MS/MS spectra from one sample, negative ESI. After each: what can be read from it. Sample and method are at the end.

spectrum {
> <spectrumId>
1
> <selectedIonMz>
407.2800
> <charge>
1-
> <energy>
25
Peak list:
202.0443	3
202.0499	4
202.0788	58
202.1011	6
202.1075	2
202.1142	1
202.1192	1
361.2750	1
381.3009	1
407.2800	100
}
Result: Tentative composition C24H39O5-. RT = 16.8 min

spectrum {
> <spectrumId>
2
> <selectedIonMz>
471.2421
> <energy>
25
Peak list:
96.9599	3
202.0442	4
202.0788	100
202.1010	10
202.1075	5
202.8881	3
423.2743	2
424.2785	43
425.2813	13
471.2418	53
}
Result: Tentative composition C24H39O7S-. RT = 16.9 min.
Ranked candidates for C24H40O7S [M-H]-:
  0.08 Chenodeoxycholic acid sulfate, CC(CCC(=O)O)C1CCC2C3C(OS(=O)(=O)O)CC4CC(O)CCC4(C)C3CCC12C
  0.07 deoxycholic acid 12-sulfate, CC(CCC(=O)O)C1CCC2C3CCC4CC(O)CCC4(C)C3CC(OS(=O)(=O)O)C12C
  0.05 deoxycholic acid sulfate, CC(CCC(=O)OS(=O)(=O)O)C1CCC2C3C(O)CC4CCCCC4(C)C3CC(O)C12C
  0.03 CC(CCC(=O)O)C1CCC2C3CCC4CC(OS(=O)(=O)O)CCC4(C)C3CC(O)C12C
  0.77 something else

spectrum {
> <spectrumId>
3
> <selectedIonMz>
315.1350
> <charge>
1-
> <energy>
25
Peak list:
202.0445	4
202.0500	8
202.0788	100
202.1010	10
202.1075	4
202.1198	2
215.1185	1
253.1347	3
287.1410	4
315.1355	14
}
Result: Candidate ion formulas, none certain: C17H19N2O4- (score 0.98, explains 56%). The first would be C17H20N2O4 as [M-H]-. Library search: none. RT = 16.8 min

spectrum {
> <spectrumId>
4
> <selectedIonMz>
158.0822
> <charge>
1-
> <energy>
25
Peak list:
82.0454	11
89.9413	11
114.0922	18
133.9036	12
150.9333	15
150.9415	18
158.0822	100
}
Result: Likely formula C7H13NO3 ([M-H]-, ion C7H12NO3-). RT = 17.1 min

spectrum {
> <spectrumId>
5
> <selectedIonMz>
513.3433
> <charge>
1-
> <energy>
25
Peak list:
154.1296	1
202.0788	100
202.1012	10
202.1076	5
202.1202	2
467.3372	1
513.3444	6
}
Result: Candidate ion formulas, none certain: C29H45N4O4- (score 0.10, explains 78%). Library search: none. RT = 17.0 min

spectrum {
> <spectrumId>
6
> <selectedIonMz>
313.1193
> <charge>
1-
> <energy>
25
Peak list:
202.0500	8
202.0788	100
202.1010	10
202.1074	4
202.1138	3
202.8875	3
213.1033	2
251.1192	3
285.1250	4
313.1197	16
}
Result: Candidate ion formulas, none certain: C17H17N2O4- (score 0.89, explains 50%). The first would be C17H18N2O4 as [M-H]-. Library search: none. RT = 17.0 min

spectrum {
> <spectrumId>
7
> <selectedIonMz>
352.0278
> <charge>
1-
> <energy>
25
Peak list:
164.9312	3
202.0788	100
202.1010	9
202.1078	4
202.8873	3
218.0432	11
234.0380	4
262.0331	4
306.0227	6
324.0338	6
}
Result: Candidate ion formulas, none certain: C18H10NO5S- (score 0.33, explains 39%). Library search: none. RT = 17.0 min

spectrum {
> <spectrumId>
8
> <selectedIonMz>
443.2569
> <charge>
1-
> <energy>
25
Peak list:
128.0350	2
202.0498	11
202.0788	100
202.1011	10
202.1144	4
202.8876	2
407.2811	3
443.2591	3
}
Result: Tentative composition C24H40ClO5-. This ion alone may not settle the call. RT = 17.2 min

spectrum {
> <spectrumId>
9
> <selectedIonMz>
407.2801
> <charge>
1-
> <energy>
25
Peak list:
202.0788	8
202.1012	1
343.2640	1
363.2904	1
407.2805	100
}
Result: Ion formula C24H39O5-; adduct and structure open. RT = 17.3 min

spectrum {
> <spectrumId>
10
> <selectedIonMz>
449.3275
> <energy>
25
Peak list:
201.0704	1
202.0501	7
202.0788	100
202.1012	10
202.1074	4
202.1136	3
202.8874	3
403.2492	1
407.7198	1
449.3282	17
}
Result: Candidate ion formulas, none certain: C27H45O5- (score 0.89, explains 45%). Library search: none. RT = 17.4 min

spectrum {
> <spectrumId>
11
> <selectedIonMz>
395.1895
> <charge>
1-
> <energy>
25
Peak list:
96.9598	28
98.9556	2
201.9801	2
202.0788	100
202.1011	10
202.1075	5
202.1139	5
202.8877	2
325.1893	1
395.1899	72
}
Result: Likely pregnenolone sulfate, CC(=O)C1CCC2C3CC=C4CC(OS(=O)(=O)O)CCC4(C)C3CCC12C (C21H32O5S, [M-H]-). RT = 17.8 min.
Peaks:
  96.9598 HO4S- hydrogen sulfate
  395.1899 precursor
Ranked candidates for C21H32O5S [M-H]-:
  0.74 pregnenolone sulfate, CC(=O)C1CCC2C3CC=C4CC(OS(=O)(=O)O)CCC4(C)C3CCC12C
  0.26 something else

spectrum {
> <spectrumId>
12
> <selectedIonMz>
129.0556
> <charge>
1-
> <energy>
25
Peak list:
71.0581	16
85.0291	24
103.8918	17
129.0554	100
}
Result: Likely formula C6H10O3 ([M-H]-, ion C6H9O3-). RT = 17.6 min

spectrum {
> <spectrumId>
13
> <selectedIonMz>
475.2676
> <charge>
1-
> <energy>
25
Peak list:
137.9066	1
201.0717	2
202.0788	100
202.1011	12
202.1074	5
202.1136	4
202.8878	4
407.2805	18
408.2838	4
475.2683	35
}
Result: Tentatively cholic acid, CC(CCC(=O)O)C1CCC2C3C(O)CC4CC(O)CCC4(C)C3CC(O)C12C or a related isomer (C24H40O5, [M-H+HCOONa]-). This ion alone may not settle the call. RT = 17.3 min

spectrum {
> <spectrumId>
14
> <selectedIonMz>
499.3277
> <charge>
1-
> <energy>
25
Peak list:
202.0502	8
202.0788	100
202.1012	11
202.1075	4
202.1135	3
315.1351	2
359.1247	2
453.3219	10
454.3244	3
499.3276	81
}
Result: Neutral losses: CH2O2 to 453.3219. Candidate ion formulas, none certain: C28H43N4O4- (score 0.13, explains 65%). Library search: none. RT = 16.8 min

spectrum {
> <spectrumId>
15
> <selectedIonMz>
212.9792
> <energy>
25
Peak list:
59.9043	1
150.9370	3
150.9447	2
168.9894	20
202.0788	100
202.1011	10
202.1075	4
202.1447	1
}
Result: Ion formula C4F7O2-; adduct and structure open. Much of the strong signal is not assigned to this ion. RT = 17.7 min

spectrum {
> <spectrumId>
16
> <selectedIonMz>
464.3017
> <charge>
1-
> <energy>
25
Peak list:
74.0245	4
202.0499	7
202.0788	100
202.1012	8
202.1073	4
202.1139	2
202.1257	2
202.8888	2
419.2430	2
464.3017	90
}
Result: Candidate ion formulas, none certain: C26H42NO6- (score 0.88, explains 54%). The first would be C26H43NO6 as [M-H]-. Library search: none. RT = 17.1 min

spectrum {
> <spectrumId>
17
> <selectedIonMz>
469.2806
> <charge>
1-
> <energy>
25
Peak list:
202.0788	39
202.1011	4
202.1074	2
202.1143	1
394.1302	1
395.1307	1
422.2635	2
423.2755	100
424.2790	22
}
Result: Ion formula C25H41O8-; adduct and structure open. RT = 16.9 min

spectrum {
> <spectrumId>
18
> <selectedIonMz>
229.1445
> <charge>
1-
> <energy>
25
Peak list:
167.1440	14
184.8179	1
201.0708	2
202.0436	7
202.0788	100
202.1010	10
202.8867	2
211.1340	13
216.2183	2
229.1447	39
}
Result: Ion formula C12H21O4-; adduct and structure open. Much of the strong signal is not assigned to this ion. RT = 17.5 min

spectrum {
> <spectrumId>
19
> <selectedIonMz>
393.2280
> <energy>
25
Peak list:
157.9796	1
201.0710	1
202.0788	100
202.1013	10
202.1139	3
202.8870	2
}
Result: Tentative composition C22H33O6-. Class: Benzene and substituted derivatives. RT = 17.4 min

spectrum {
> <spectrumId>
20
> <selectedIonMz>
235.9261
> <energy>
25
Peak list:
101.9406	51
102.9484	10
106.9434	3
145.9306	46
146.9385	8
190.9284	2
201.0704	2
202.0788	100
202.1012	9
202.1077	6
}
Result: Reads as inorganic or metal-containing ion. RT = 17.0 min

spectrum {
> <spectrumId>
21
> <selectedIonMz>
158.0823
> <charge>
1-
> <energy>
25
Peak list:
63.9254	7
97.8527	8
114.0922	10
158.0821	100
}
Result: Likely formula C7H13NO3 ([M-H]-, ion C7H12NO3-). RT = 17.4 min

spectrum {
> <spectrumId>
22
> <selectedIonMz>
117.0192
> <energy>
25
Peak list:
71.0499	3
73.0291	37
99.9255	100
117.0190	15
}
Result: Likely formula C4H6O4 ([M-H]-, ion C4H5O4-). The spectrum may be mixed. RT = 16.9 min

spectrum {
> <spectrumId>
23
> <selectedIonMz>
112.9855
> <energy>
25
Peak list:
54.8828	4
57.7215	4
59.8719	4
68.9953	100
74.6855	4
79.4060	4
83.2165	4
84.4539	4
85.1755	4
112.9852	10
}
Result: Likely formula C2HF3O2 ([M-H]-, ion C2F3O2-). This scan alone may not settle the call. RT = 17.0 min.
Peaks:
  68.9953 CF3-
  112.9852 precursor
Ranked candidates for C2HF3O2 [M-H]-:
  0.43 Trifluoroacetic acid, O=C(O)C(F)(F)F
  0.05 2,2-difluoro-2-hydroxyacetyl fluoride, O=C(F)C(O)(F)F
  0.04 3,3,4-trifluorodioxetane, FC1OOC1(F)F
  0.48 something else

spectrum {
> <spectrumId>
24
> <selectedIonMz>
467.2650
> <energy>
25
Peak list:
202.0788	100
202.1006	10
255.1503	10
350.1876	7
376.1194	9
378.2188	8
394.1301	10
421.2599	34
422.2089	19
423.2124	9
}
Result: Tentative composition C25H39O8-. The spectrum may be mixed. RT = 16.9 min

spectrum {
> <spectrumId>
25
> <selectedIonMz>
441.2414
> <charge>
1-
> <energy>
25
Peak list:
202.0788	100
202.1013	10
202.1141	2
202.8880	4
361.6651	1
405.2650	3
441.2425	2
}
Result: Ion formula C24H38ClO5-; adduct and structure open. This ion alone may not settle the call. RT = 17.5 min

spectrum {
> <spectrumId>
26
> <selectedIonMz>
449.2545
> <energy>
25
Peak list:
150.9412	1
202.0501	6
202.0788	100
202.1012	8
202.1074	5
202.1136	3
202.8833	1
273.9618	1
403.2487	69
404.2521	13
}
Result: Ion formula C25H37O7-; adduct and structure open. This scan alone may not settle the call. RT = 17.7 min.
Peaks:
  403.2487 C24H35O5-

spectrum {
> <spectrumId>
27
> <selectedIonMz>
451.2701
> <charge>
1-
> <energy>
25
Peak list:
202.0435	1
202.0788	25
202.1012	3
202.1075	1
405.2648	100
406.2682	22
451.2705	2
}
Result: Tentative composition C25H39O7-. RT = 16.8 min.
Peaks:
  405.2648 C24H37O5-
  451.2705 precursor

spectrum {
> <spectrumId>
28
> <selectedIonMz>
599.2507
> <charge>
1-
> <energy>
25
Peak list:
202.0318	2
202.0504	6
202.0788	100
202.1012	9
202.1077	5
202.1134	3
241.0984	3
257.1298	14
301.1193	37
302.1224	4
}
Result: Candidate ion formulas, none certain: C31H37F2N4O4S- (score 0.80, explains 90%). The first would be C31H38F2N4O4S as [M-H]-. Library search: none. RT = 17.8 min

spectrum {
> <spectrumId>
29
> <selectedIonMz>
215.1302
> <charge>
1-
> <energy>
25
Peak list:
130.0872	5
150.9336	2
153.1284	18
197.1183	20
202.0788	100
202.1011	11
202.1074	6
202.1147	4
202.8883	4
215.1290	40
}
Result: Tentative composition C11H19O4-. Much of the strong signal is not assigned to this ion. RT = 16.8 min

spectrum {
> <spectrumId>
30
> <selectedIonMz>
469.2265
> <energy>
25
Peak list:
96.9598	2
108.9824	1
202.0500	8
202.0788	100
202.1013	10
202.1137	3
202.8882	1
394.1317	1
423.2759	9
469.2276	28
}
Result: Reads as magnesium adduct ion (MgC18H36N3O8Na-). RT = 17.4 min

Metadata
Organism: Homo sapiens
MS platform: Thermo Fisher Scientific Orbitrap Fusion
This injection: material: infant stool; clinical group: maternal vitamin D deficient (25-D <20 ng/mL); extract: methanol; sample source: Infant Stool MS Ionization; vitamin d status: Low; chromatography: Reversed phase; Phenomenex Luna C18 (100 mm x 1 mm, 3-micron, 100 angstrom Pore)
Project: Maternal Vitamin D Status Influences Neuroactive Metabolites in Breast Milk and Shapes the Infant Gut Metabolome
